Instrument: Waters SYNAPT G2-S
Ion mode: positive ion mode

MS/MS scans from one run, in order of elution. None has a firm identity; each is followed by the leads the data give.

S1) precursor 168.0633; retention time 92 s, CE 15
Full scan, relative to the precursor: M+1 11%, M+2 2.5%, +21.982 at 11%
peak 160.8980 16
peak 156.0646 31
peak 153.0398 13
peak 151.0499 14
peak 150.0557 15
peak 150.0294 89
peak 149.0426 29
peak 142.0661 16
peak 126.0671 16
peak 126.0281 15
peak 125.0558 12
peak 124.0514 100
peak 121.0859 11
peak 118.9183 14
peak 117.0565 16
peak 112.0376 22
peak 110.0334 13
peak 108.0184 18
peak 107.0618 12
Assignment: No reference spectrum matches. No confident formula. Low-mass fragments fit 108.0184 C4H2N3O+.

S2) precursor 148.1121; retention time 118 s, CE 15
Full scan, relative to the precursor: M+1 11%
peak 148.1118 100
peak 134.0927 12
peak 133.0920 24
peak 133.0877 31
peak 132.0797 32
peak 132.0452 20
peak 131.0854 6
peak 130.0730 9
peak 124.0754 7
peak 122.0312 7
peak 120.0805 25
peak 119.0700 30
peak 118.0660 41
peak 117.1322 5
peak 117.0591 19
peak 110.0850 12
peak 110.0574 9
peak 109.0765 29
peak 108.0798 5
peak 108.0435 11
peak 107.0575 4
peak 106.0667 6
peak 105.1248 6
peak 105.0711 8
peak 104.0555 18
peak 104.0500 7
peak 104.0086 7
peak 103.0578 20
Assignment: Composition C10H14N+; not identified further.

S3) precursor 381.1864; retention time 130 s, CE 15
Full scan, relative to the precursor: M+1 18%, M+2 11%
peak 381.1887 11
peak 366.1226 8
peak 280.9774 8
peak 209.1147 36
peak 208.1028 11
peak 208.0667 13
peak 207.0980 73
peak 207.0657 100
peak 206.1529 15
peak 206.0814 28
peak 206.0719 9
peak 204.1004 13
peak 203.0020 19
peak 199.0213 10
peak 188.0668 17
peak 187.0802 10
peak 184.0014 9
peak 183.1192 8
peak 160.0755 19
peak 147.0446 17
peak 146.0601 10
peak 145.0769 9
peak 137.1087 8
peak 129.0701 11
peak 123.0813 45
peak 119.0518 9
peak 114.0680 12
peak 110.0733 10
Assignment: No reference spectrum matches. Formula candidates: C16H33N2O4S2+ (100% of fragment height). Low-mass fragments fit 137.1087 C8H13N2+, 129.0701 C10H9+.
